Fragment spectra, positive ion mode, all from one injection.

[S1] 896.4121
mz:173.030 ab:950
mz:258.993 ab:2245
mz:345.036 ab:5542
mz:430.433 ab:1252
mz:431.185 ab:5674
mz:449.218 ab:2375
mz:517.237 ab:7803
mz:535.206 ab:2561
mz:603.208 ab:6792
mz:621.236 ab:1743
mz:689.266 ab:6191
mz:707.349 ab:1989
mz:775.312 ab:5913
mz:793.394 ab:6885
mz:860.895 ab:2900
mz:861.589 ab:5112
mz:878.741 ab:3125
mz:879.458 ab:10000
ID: Best ion formula, uncertain: C40H66NO21+. A better scan would help confirm this. RT 2.4 min.

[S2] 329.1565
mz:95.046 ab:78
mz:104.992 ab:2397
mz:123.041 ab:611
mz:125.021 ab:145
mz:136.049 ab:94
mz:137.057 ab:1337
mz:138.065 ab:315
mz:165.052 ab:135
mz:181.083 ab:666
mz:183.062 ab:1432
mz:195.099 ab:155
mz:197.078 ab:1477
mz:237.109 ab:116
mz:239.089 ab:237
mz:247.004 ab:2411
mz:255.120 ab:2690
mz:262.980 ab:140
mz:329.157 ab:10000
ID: Best ion formula, uncertain: C14H26NaO7+. Another ion of the same compound would help confirm this. Estimated probability 0.74. RT 2.7 min.
Annotated peaks: m/z 123.041 C5H8NaO2+ | m/z 125.021 C4H6NaO3+ | m/z 137.057 C6H10NaO2+ (loss of C8H16O5) | m/z 165.052 C7H10NaO3+ (loss of C7H16O4) | m/z 181.083 C8H14NaO3+ (loss of C6H12O4) | m/z 183.062 C7H12NaO4+ (loss of C7H14O3) | m/z 195.099 C9H16NaO3+ (loss of C5H10O4) | m/z 197.078 C8H14NaO4+ (loss of C6H12O3) | m/z 237.109 C11H18NaO4+ (loss of C3H8O3) | m/z 239.089 C10H16NaO5+ (loss of C4H10O2) | m/z 255.120 C11H20NaO5+ (loss of C3H6O2) | m/z 329.157 precursor

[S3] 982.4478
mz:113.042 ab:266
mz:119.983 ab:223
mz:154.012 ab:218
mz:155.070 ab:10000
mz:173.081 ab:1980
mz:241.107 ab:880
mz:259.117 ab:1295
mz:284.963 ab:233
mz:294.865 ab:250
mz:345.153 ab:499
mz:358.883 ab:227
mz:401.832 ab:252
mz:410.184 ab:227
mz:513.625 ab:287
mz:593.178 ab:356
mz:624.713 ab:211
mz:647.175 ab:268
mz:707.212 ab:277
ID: Likely formula C44H68O23 ([M+NH4]+, ion C44H72NO23+). Estimated probability 0.85. RT 2.5 min.
Annotated peaks: m/z 155.070 C8H11O3+ | m/z 173.081 C8H13O4+ | m/z 241.107 C12H17O5+ | m/z 259.117 C12H19O6+ | m/z 345.153 C16H25O8+
Ranked candidates for C44H68O23 [M+NH4]+: CC(O)CC(=O)OC(C)CC(=O)OC(C)CC(=O)OC(C)CC(=O)OC(C)CC(=O)OC(C)CC(=O)OC(C)CC(=O)OC(C)CC(=O)OC(C)CC(=O)OC(C)CC(=O)OC(C)CC(=O)O (in silico): 20% | not listed: 80%

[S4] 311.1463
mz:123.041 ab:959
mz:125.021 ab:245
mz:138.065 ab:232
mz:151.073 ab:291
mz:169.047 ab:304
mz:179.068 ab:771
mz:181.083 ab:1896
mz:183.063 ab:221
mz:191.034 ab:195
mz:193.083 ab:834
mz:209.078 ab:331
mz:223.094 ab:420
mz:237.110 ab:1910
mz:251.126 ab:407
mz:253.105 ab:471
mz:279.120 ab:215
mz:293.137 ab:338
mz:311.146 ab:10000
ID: Likely formula C14H24O6 ([M+Na]+, ion C14H24NaO6+). Estimated probability 0.83. RT 2.8 min.
Annotated peaks: m/z 123.041 C5H8NaO2+ (loss of C9H16O4) | m/z 125.021 C4H6NaO3+ (loss of C10H18O3) | m/z 151.073 C7H12NaO2+ (loss of C7H12O4) | m/z 169.047 C6H10NaO4+ (loss of C8H14O2) | m/z 179.068 C8H12NaO3+ (loss of C6H12O3) | m/z 181.083 C8H14NaO3+ (loss of C6H10O3) | m/z 183.063 C7H12NaO4+ (loss of C7H12O2) | m/z 193.083 C9H14NaO3+ (loss of C5H10O3) | m/z 209.078 C9H14NaO4+ (loss of C5H10O2) | m/z 223.094 C10H16NaO4+ (loss of C4H8O2) | m/z 237.110 C11H18NaO4+ (loss of C3H6O2) | m/z 251.126 C12H20NaO4+ (loss of C2H4O2) | m/z 253.105 C11H18NaO5+ (loss of C3H6O) | m/z 279.120 C13H20NaO5+ (loss of CH4O) | m/z 311.146 precursor

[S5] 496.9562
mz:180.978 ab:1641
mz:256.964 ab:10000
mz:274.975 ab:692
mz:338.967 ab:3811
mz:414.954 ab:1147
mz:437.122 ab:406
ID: Likely inorganic or metal-containing ion. Estimated probability 0.80. RT 2.8 min.

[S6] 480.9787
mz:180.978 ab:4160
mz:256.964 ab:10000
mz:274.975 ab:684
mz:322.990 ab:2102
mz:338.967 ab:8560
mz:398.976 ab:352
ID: Likely inorganic or metal-containing ion. Estimated probability 0.80. RT 2.6 min.

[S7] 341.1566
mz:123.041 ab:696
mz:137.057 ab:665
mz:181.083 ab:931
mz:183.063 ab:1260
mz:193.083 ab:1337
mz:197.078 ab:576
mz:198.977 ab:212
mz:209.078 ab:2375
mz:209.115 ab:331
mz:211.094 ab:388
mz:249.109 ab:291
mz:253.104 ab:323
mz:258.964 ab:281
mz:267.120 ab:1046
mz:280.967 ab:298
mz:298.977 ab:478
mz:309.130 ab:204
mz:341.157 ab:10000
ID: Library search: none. No formula scored well. Mass differences fit C5H8O4 to 209.115. RT 2.8 min.

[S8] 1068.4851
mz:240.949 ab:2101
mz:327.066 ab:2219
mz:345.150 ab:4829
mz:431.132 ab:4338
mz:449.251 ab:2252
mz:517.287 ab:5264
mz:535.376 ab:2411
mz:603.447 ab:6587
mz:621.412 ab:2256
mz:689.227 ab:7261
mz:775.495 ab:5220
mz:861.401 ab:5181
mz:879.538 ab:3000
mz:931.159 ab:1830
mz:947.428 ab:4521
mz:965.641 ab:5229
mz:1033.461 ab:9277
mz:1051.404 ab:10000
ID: Best ion formula, uncertain: C48H78NO25+. A better scan would help confirm this. Estimated probability 0.86. RT 2.4 min.
Annotated peaks: m/z 345.150 C26H19N+• | m/z 431.132 C22H23O9+ | m/z 449.251 C25H37O7+ | m/z 517.287 C40H37+ | m/z 621.412 C39H57O6+ | m/z 689.227 C30H41O18+ | m/z 775.495 C44H71O11+ | m/z 947.428 C41H71O24+ (loss of C7H7NO)

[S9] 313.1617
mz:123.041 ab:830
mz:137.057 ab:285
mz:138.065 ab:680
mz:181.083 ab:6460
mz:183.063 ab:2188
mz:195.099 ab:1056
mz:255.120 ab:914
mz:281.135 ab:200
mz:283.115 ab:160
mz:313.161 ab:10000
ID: Likely formula C14H26O6 ([M+Na]+, ion C14H26NaO6+). Estimated probability 0.88. RT 2.7 min.
Annotated peaks: m/z 123.041 C5H8NaO2+ (loss of C9H18O4) | m/z 137.057 C6H10NaO2+ (loss of C8H16O4) | m/z 181.083 C8H14NaO3+ (loss of C6H12O3) | m/z 183.063 C7H12NaO4+ (loss of C7H14O2) | m/z 195.099 C9H16NaO3+ (loss of C5H10O3) | m/z 255.120 C11H20NaO5+ (loss of C3H6O) | m/z 313.161 precursor

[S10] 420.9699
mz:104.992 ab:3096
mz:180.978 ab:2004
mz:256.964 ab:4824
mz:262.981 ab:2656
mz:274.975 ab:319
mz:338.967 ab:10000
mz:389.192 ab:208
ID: Likely inorganic or metal-containing ion. Estimated probability 0.80. RT 2.7 min.

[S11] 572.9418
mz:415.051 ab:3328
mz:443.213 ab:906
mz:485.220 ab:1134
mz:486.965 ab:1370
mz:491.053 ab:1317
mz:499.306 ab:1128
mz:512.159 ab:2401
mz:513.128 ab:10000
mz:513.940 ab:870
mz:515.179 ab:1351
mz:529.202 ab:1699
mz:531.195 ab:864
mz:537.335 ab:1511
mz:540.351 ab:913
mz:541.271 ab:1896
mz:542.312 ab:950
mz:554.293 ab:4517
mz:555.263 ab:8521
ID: Likely inorganic or metal-containing ion. A better scan would help confirm this. Estimated probability 0.78. RT 2.7 min.

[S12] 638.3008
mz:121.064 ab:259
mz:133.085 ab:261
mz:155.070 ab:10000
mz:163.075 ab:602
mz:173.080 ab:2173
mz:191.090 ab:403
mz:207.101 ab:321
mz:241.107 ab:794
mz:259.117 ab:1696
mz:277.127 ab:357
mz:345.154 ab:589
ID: Likely CC(O)CC(=O)OC(C)CC(=O)OC(C)CC(=O)OC(C)CC(=O)OC(C)CC(=O)OC(C)CC(=O)OC(C)CC(=O)O (C28H44O15, [M+NH4]+). Class: Carboxylic acids and derivatives. Estimated probability 0.73. RT 2.5 min.
Annotated peaks: m/z 155.070 C8H11O3+ | m/z 163.075 C10H11O2+ | m/z 173.080 C8H13O4+ | m/z 191.090 C8H15O5+ | m/z 241.107 C12H17O5+ | m/z 259.117 C12H19O6+ | m/z 345.154 C16H25O8+
Ranked candidates for C28H44O15 [M+NH4]+: CC(O)CC(=O)OC(C)CC(=O)OC(C)CC(=O)OC(C)CC(=O)OC(C)CC(=O)OC(C)CC(=O)OC(C)CC(=O)O: 73% | not listed: 27%

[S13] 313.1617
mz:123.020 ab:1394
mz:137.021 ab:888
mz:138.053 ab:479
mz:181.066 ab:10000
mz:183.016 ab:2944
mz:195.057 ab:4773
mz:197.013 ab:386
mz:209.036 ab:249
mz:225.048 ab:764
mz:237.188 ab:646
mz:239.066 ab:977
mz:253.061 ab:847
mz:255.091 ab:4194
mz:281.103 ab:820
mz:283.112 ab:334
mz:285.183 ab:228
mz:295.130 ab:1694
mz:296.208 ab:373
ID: Best ion formula, uncertain: C14H26NaO6+. A better scan would help confirm this. Some main peaks are unassigned, so the spectrum may be mixed. RT 2.7 min.

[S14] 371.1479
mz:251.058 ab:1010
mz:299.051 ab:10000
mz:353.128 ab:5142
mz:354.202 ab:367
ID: Ion formula C21H23O6+; adduct and structure open. A better scan would help confirm this. Some main peaks are unassigned, so the spectrum may be mixed. RT 2.4 min.

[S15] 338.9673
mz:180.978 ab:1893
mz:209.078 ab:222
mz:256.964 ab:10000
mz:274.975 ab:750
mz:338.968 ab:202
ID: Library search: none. No formula scored well. RT 2.7 min.

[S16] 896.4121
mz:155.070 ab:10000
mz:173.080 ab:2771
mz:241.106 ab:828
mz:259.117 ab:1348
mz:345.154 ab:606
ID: Likely CC(O)CC(=O)OC(C)CC(=O)OC(C)CC(=O)OC(C)CC(=O)OC(C)CC(=O)OC(C)CC(=O)OC(C)CC(=O)OC(C)CC(=O)OC(C)CC(=O)OC(C)CC(=O)O (C40H62O21, [M+NH4]+). Class: Carboxylic acids and derivatives. Estimated probability 0.72. RT 2.4 min.
Annotated peaks: m/z 155.070 C8H11O3+ | m/z 173.080 C8H13O4+ | m/z 241.106 C12H17O5+ | m/z 259.117 C12H19O6+ | m/z 345.154 C16H25O8+
Ranked candidates for C40H62O21 [M+NH4]+: CC(O)CC(=O)OC(C)CC(=O)OC(C)CC(=O)OC(C)CC(=O)OC(C)CC(=O)OC(C)CC(=O)OC(C)CC(=O)OC(C)CC(=O)OC(C)CC(=O)OC(C)CC(=O)O: 72% | not listed: 28%

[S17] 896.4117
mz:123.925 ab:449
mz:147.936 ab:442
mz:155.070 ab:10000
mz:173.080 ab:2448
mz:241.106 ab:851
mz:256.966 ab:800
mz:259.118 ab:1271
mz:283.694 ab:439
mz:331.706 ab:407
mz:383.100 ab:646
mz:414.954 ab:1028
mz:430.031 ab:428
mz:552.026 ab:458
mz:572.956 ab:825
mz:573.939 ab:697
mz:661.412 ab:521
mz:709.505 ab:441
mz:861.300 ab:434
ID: Tentatively CC(O)CC(=O)OC(C)CC(=O)OC(C)CC(=O)OC(C)CC(=O)OC(C)CC(=O)OC(C)CC(=O)OC(C)CC(=O)OC(C)CC(=O)OC(C)CC(=O)OC(C)CC(=O)O (C40H62O21, [M+NH4]+). Estimated probability 0.65. RT 2.5 min.
Annotated peaks: m/z 155.070 C8H11O3+ | m/z 173.080 C8H13O4+ | m/z 241.106 C12H17O5+ | m/z 430.031 C8H16NO19+ | m/z 661.412 C34H61O12+
Ranked candidates for C40H62O21 [M+NH4]+: CC(O)CC(=O)OC(C)CC(=O)OC(C)CC(=O)OC(C)CC(=O)OC(C)CC(=O)OC(C)CC(=O)OC(C)CC(=O)OC(C)CC(=O)OC(C)CC(=O)OC(C)CC(=O)O: 65% | not listed: 35%

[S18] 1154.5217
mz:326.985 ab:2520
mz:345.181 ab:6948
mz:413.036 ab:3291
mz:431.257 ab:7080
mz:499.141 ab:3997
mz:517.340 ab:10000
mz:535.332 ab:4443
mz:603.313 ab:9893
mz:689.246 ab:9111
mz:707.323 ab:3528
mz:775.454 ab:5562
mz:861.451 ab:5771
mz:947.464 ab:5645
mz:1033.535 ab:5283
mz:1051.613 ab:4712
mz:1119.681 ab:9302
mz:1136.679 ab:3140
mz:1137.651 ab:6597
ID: Best ion formula, uncertain: C52H84NO27+. Class: Carboxylic acids and derivatives. A better scan would help confirm this. Estimated probability 0.86. RT 2.4 min.
Annotated peaks: m/z 431.257 C29H35O3+ | m/z 499.141 C22H27O13+ | m/z 517.340 C30H47NO6+• | m/z 689.246 C27H45O20+ | m/z 707.323 C36H51O14+ | m/z 861.451 C35H73O23+

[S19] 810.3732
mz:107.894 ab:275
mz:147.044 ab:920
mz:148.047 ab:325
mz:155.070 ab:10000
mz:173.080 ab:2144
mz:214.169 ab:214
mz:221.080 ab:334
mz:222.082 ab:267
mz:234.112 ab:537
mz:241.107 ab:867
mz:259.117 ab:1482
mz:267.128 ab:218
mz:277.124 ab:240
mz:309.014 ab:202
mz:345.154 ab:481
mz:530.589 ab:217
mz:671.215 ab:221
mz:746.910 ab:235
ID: Tentatively CC(O)CC(=O)OC(C)CC(=O)OC(C)CC(=O)OC(C)CC(=O)OC(C)CC(=O)OC(C)CC(=O)OC(C)CC(=O)OC(C)CC(=O)OC(C)CC(=O)O (C36H56O19, [M+NH4]+). Estimated probability 0.66. RT 2.4 min.
Annotated peaks: m/z 147.044 C9H7O2+ | m/z 155.070 C8H11O3+ | m/z 173.080 C8H13O4+ | m/z 234.112 C13H16NO3+ | m/z 241.107 C12H17O5+ | m/z 259.117 C12H19O6+ | m/z 345.154 C16H25O8+
Ranked candidates for C36H56O19 [M+NH4]+: CC(O)CC(=O)OC(C)CC(=O)OC(C)CC(=O)OC(C)CC(=O)OC(C)CC(=O)OC(C)CC(=O)OC(C)CC(=O)OC(C)CC(=O)OC(C)CC(=O)O: 66% | not listed: 34%

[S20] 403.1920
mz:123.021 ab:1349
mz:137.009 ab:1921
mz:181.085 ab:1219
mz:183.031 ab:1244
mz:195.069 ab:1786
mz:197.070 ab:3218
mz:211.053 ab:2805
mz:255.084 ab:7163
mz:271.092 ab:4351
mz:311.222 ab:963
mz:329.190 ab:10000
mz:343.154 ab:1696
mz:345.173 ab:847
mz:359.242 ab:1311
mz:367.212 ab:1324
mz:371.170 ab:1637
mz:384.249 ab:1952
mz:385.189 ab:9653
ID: Best ion formula, uncertain: C17H32NaO9+. A better scan would help confirm this. Some main peaks are unassigned, so the spectrum may be mixed. RT 2.8 min.

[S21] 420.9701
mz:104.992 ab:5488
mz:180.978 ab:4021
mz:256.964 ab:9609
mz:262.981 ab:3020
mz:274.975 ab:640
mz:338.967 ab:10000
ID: Likely inorganic or metal-containing ion. Estimated probability 0.80. RT 2.6 min.

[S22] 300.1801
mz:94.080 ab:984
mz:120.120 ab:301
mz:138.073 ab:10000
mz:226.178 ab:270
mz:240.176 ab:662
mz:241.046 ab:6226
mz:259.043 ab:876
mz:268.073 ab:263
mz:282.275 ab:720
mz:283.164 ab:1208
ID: Ion formula C15H26NO5+; adduct and structure open. A better scan would help confirm this. Some main peaks are unassigned, so the spectrum may be mixed. RT 2.7 min.

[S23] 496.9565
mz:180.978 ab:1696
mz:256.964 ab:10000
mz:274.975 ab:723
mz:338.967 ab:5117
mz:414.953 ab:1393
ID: Likely inorganic or metal-containing ion. Estimated probability 0.80. RT 2.6 min.

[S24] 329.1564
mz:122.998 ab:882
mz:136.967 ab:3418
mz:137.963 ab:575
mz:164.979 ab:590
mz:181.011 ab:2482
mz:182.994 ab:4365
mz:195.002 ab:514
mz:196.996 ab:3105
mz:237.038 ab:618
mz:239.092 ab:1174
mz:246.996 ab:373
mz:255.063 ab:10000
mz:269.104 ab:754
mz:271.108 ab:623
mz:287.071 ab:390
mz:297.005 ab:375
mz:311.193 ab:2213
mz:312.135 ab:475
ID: Best ion formula, uncertain: C14H26NaO7+. Another ion of the same compound would help confirm this. Some main peaks are unassigned, so the spectrum may be mixed. RT 2.8 min.

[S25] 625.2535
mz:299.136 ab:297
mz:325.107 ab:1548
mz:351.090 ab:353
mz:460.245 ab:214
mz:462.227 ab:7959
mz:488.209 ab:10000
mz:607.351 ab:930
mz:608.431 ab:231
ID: [M+H]+ of C36H36N2O8; probably Grossamide or its isomer, COc1cc(C2Oc3c(OC)cc(C=CC(=O)NCCc4ccc(O)cc4)cc3C2C(=O)NCCc2ccc(O)cc2)ccc1O or a near isomer. A better scan would help confirm this. Estimated probability 0.80. RT 2.5 min.
Annotated peaks: m/z 325.107 C19H17O5+ | m/z 462.227 C28H32NO5+ (loss of C8H5NO3) | m/z 488.209 C32H28N2O3+•
Ranked candidates for C36H36N2O8 [M+H]+: Grossamide or its isomer, COc1cc(C2Oc3c(OC)cc(C=CC(=O)NCCc4ccc(O)cc4)cc3C2C(=O)NCCc2ccc(O)cc2)ccc1O: 33% | COc1cc(C=C(C(=O)NCCc2ccc(O)cc2)C(=Cc2ccc(O)c(OC)c2)C(=O)NCCc2ccc(O)cc2)ccc1O: 4% | COc1cc(O)cc(C2Oc3c(OC)cc(C=CC(=O)NCCc4ccc(O)cc4)cc3C2C(=O)NCCc2ccc(O)cc2)c1: 3% | not listed: 60%

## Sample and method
Source given for the study: soil microbial community
Instrument: LTQ Orbitrap Velos Pro
Method: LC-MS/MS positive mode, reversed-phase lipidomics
Material: arid grassland soil
Treatment: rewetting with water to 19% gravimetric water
Time: 20 min after wet-up
Study: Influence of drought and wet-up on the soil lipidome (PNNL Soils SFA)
